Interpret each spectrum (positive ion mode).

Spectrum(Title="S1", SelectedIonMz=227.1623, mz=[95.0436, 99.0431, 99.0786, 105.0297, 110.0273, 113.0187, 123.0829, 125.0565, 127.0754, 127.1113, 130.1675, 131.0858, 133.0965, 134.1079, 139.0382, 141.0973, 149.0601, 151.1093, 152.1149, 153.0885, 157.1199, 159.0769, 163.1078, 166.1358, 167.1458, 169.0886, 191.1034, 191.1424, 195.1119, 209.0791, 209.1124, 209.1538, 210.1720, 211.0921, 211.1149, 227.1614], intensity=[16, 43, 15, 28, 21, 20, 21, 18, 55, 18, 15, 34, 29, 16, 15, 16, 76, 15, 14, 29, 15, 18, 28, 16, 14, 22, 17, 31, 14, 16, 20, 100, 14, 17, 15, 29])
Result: Ion formula C13H23O3+; adduct and structure open. A better scan would help confirm this. Some main peaks are unassigned, so the spectrum may be mixed. Retention 2.7 min.

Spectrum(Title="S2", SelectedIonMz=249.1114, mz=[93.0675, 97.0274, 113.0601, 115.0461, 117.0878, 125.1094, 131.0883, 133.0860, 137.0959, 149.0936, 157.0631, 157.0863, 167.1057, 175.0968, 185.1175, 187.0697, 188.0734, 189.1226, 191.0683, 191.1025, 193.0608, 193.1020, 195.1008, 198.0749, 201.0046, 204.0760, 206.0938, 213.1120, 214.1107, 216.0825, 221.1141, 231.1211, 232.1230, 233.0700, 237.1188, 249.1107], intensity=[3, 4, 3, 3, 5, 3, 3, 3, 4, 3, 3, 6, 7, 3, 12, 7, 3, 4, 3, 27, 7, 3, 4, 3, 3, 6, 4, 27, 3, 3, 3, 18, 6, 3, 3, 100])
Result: Ion formula probably C14H17O4+. A better scan would help confirm this. Retention 2.7 min.

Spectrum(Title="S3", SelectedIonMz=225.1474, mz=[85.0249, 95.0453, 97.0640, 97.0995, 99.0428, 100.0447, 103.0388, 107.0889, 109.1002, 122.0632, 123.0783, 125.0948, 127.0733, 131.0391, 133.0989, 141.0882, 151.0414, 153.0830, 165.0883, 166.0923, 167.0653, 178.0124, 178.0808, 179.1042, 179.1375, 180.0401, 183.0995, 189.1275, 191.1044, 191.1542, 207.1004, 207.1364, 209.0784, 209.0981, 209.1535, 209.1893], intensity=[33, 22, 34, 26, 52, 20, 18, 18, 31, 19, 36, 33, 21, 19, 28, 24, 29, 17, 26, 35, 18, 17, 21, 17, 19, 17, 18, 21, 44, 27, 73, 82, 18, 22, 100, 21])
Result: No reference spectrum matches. No formula scored well. Precursor loses H2O to 207.1364, C3H6 to 183.0995, C2H6O to 179.1042. Small ions: 109.1002 C8H13+, 103.0388 C4H7O3+, 97.0995 C7H13+. Retention 2.7 min.

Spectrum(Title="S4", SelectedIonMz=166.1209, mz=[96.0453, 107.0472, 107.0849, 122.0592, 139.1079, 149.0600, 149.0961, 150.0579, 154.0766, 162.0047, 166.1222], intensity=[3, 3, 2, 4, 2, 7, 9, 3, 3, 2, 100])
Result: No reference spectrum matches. No formula scored well. Precursor loses C3H9N to 107.0472. Small ions: 149.0961 C10H13O+, 107.0849 C8H11+. Retention 2.7 min.

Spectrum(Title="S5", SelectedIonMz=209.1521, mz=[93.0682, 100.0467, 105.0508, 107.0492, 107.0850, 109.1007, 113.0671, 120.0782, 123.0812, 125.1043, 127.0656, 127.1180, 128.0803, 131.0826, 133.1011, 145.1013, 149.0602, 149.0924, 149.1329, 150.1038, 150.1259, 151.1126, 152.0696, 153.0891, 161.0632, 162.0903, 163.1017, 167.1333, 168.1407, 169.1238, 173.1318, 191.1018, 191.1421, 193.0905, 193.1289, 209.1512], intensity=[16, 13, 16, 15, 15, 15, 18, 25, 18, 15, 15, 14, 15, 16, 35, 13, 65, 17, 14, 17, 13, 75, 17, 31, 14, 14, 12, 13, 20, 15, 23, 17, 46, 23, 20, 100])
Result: Ion formula probably C13H21O2+. Retention 2.7 min.

Spectrum(Title="S6", SelectedIonMz=175.0960, mz=[83.0848, 83.0979, 83.1096, 93.0715, 95.0857, 97.0708, 99.0417, 101.0615, 110.1072, 111.0789, 112.0843, 113.0955, 114.9663, 123.0805, 129.0911, 129.1193, 129.9764, 130.0909, 131.1069, 131.1349, 132.0867, 139.0847, 139.1108, 141.0940, 141.1165, 147.0395, 157.0855, 158.0883, 159.1026, 167.0610, 173.1176, 175.0956], intensity=[3, 1, 1, 1, 3, 2, 2, 1, 1, 12, 1, 2, 1, 1, 6, 1, 1, 1, 1, 1, 1, 1, 1, 3, 1, 1, 22, 3, 3, 1, 1, 100], ion=["C6H11+ (C2H4O4 lost)", "", "", "", "C7H11+ (CH4O4 lost)", "", "", "", "", "C7H11O+ (CH2O2 + H2O lost)", "", "C7H13O+ (CH2O3 lost)", "", "", "C7H13O2+ (CH2O2 lost)", "", "", "", "C7H15O2+ (CO2 lost)", "", "", "", "", "", "", "", "C8H13O3+ (H2O lost)", "", "", "", "", "C8H15O4+ precursor"])
Result: C8H15O4+; most likely C8H14O4 as [M+H]+. No structure assigned. Retention 2.7 min.

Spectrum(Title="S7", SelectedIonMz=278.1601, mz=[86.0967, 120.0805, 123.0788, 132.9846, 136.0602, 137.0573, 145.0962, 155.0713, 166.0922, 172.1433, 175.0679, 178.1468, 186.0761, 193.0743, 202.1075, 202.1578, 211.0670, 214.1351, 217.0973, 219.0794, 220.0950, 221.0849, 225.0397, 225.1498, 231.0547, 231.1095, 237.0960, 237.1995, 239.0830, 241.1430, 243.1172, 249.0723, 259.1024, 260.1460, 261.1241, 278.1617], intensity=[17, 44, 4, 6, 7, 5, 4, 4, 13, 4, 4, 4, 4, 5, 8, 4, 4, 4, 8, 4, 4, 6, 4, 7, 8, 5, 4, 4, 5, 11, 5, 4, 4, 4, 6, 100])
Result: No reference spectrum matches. Tentative formulas, best first: C12H24NO6+, score 0.62. If right, neutral C12H23NO6, [M+H]+. Under C12H24NO6+: main product ions: 260.1460 C12H22NO5+, 202.1075 C9H16NO4+, 136.0602 C4H10NO4+, 123.0788 C8H11O+, 120.0805 C8H10N+, 86.0967 C5H12N+. Retention 2.7 min.

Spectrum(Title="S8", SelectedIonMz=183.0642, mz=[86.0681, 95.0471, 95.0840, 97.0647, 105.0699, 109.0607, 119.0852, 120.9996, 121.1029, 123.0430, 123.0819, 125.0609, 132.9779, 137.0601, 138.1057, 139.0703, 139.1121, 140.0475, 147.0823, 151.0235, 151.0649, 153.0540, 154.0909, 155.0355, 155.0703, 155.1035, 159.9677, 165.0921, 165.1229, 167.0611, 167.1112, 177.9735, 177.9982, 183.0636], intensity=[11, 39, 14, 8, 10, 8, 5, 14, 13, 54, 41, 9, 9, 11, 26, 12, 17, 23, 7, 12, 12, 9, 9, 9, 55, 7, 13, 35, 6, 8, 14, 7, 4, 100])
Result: C9H11O4+; most likely C9H10O4 as [M+H]+. No structure assigned. Retention 2.8 min.

Spectrum(Title="S9", SelectedIonMz=143.1060, mz=[83.0836, 92.0593, 92.0892, 97.0642, 97.1014, 97.1259, 98.0666, 98.1071, 101.0628, 101.0876, 101.1023, 106.9613, 107.0838, 125.0964, 126.0994, 127.0060, 127.9676, 128.0132, 139.0034, 143.1057], intensity=[18, 5, 6, 8, 60, 4, 8, 10, 3, 4, 7, 5, 19, 100, 14, 4, 2, 4, 4, 88], ion=["", "", "", "C6H9O+ (C2H6O lost)", "C7H13+ (CH2O2 lost)", "", "", "", "", "", "", "", "C8H11+ (2 H2O lost)", "C8H13O+ (H2O lost)", "", "", "", "", "", "C8H15O2+ precursor"])
Result: C8H15O2+; most likely C8H14O2 as [M+H]+. No structure assigned. A better scan would help confirm this. Retention 2.8 min.
Chance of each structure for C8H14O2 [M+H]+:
  gamma-Octanolactone, CCCCC1CCC(=O)O1 0.09
  3,6-Octanedione, CCC(=O)CCC(=O)CC 0.04
  6-methylheptane-2,5-dione, CC(=O)CCC(=O)C(C)C 0.03
  3-methylheptane-2,6-dione, CC(=O)CCC(C)C(C)=O 0.03
  2,5-Octanedione, CCCC(=O)CCC(C)=O 0.03
  none of these 0.78

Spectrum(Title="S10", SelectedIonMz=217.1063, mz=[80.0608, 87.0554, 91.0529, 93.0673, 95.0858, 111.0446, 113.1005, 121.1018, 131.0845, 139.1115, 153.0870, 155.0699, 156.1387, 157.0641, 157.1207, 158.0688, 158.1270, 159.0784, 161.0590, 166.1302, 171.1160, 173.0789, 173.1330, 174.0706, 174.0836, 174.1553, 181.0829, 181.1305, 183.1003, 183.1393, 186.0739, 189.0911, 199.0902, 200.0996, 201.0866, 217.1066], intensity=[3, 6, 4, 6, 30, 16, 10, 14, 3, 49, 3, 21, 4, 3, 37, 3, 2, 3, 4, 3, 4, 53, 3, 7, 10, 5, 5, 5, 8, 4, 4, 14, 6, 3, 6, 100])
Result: Ion formula probably C9H14N4NaO+. A better scan would help confirm this. Retention 2.8 min.

Spectrum(Title="S11", SelectedIonMz=238.1059, mz=[84.0542, 85.0662, 101.0457, 103.0530, 105.0695, 117.0887, 120.0798, 125.0587, 129.0544, 131.0822, 153.0907, 157.0607, 159.0800, 160.0816, 163.0724, 166.0836, 173.1383, 174.0661, 175.0681, 175.1287, 179.0697, 185.1291, 186.0694, 189.0918, 190.0940, 191.1054, 192.1002, 193.0654, 193.1011, 201.0886, 219.0994, 219.1403, 220.1034, 221.1258, 228.8267, 238.1078], intensity=[3, 4, 3, 3, 3, 8, 45, 3, 5, 3, 5, 10, 3, 3, 7, 22, 3, 8, 3, 4, 3, 3, 5, 10, 7, 4, 100, 3, 6, 7, 53, 4, 11, 5, 3, 51], ion=["", "", "", "", "", "", "C8H10N+", "", "C6H9O3+", "", "C9H13O2+ (C3H3NO2 lost)", "", "", "", "", "", "", "", "", "", "", "", "", "", "", "", "C11H14NO2+ (CH2O2 lost)", "", "", "", "", "", "", "", "", "C12H16NO4+ precursor"])
Result: [M+H]+ of C12H15NO4; best candidate, uncertain: N-lactoyl-phenylalanine, CC(O)C(=O)NC(Cc1ccccc1)C(=O)O. A better scan would help confirm this. Retention 2.9 min.
Chance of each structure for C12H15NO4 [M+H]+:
  N-lactoyl-phenylalanine, CC(O)C(=O)NC(Cc1ccccc1)C(=O)O 0.57
  3-hydroxypropionyl phenylalanine, O=C(CCO)NC(Cc1ccccc1)C(=O)O 0.06
  none of these 0.37

Spectrum(Title="S12", SelectedIonMz=329.2187, mz=[95.0872, 112.0853, 115.0871, 137.0964, 149.0591, 151.0374, 151.0735, 155.1058, 156.1073, 158.0882, 163.0729, 175.1170, 208.1688, 211.0749, 223.0717, 225.0894, 231.0772, 237.0921, 251.1721, 253.0815, 253.1227, 267.2202, 275.1944, 277.1195, 293.2060, 295.0789, 295.1373, 295.1921, 310.2292, 311.1286, 311.1996, 312.1870, 313.1501, 327.0839, 327.2125, 329.2174], intensity=[2, 4, 1, 2, 4, 9, 2, 14, 1, 1, 2, 13, 2, 2, 1, 3, 1, 2, 1, 2, 2, 2, 3, 2, 4, 2, 2, 2, 1, 2, 2, 1, 3, 1, 2, 100], ion=["", "C5H10N3+", "C5H11N2O+", "C9H13O+", "C9H9O2+", "C8H7O3+", "", "C9H15O2+", "", "", "C8H9N3O+•", "C6H15N4O2+", "C13H22NO+", "", "", "", "", "", "C14H23N2O2+ (CH6N2O2 lost)", "", "", "", "C13H27N2O4+ (C2H2N2 lost)", "", "", "", "", "", "", "", "", "", "", "", "", "C15H29N4O4+ precursor"])
Result: Ion formula C15H29N4O4+; adduct and structure open. A better scan would help confirm this. Retention 2.9 min.

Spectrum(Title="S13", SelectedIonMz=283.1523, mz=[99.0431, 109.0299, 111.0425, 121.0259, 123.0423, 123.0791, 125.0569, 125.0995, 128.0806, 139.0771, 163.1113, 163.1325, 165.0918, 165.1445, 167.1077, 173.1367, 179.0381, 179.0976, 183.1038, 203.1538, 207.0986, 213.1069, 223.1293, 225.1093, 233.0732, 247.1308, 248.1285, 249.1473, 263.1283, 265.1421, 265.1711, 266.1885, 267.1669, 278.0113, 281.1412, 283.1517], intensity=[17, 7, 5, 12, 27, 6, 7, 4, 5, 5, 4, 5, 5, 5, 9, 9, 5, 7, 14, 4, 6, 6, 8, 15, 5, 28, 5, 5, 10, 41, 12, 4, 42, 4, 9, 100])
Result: Ion formula probably C15H23O5+. A better scan would help confirm this. Retention 2.9 min.

Spectrum(Title="S14", SelectedIonMz=315.1571, mz=[127.0760, 133.0464, 149.0594, 150.0625, 151.0378, 151.0683, 161.0959, 177.0918, 181.0627, 183.0993, 199.0751, 209.0903, 211.0731, 212.0738, 221.0973, 237.0910, 238.0981, 241.0869, 251.1015, 253.1265, 259.1130, 261.1289, 277.1274, 278.1211, 279.1354, 280.1421, 281.1375, 295.1378, 296.1871, 297.1479, 297.1875, 298.1488, 298.2115, 313.0847, 313.1570, 313.1974], intensity=[5, 5, 100, 12, 18, 5, 8, 5, 6, 7, 10, 5, 36, 5, 6, 20, 10, 6, 6, 8, 5, 7, 7, 8, 67, 15, 13, 7, 9, 21, 5, 7, 5, 7, 9, 20], ion=["", "", "C9H9O2+", "", "C8H7O3+", "", "C11H13O+", "", "C13H9O+", "C10H15O3+", "C13H11O2+", "", "C14H11O2+", "", "", "C16H13O2+ (C3H10O2 lost)", "", "", "", "", "", "", "", "", "C19H19O2+ (2 H2O lost)", "C19H20O2+•", "", "", "", "C19H21O3+ (H2O lost)", "", "", "", "", "", ""])
Result: C19H23O4+; most likely C19H22O4 as [M+H]+. No structure assigned. Retention 2.9 min.

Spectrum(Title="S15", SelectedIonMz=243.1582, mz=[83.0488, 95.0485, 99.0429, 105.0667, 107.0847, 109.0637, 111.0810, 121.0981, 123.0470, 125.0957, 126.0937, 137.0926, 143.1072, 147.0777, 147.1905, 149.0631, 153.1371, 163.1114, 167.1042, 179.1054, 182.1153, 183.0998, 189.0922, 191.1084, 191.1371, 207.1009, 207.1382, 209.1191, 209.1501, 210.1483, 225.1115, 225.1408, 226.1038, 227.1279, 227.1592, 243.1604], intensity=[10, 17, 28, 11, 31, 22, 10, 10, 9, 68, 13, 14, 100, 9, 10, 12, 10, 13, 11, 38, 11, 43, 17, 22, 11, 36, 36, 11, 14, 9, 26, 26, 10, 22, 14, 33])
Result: C13H23O4+; most likely C13H22O4 as [M+H]+. No structure assigned. Retention 2.9 min.

Spectrum(Title="S16", SelectedIonMz=343.1019, mz=[97.0288, 105.0316, 109.0277, 113.0576, 123.0414, 127.0364, 127.0763, 130.1262, 140.0456, 153.0933, 155.0706, 163.0745, 173.0755, 177.1256, 181.0484, 181.1270, 182.0511, 183.0527, 185.1650, 193.0480, 199.0626, 213.1635, 225.1043, 237.0890, 267.0931, 283.1516, 289.1425, 297.1104, 299.1075, 307.1536, 323.1831, 325.0917, 325.2216, 327.0897, 341.1902, 343.1052], intensity=[2, 3, 2, 2, 2, 6, 3, 2, 3, 2, 2, 11, 2, 2, 100, 2, 7, 2, 5, 4, 5, 2, 2, 2, 2, 2, 2, 4, 2, 3, 2, 8, 2, 2, 7, 14], ion=["", "", "", "", "", "", "", "", "", "", "", "C10H11O2+", "", "", "C9H9O4+", "", "", "", "", "", "", "", "", "", "", "", "", "", "", "", "", "C15H17O8+ (H2O lost)", "", "", "", ""])
Result: Ion formula C15H19O9+; adduct and structure open. A better scan would help confirm this. Retention 3.0 min.
Chance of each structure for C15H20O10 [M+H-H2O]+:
  COc1cc(C(=O)OCC2OC(O)C(O)C(O)C2O)cc(OC)c1O 0.25
  Benzoic acid + 1O, 2MeO, O-Hex, COc1cc(C(=O)OC2OC(CO)C(O)C(O)C2O)cc(OC)c1O 0.05
  none of these 0.70

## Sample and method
Source given for the study: Homo sapiens
Mass spectrometer: maXis
Preparation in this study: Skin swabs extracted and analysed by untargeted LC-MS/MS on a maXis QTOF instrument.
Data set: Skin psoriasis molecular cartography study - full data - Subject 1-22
Tags: Skin, Psoriasis
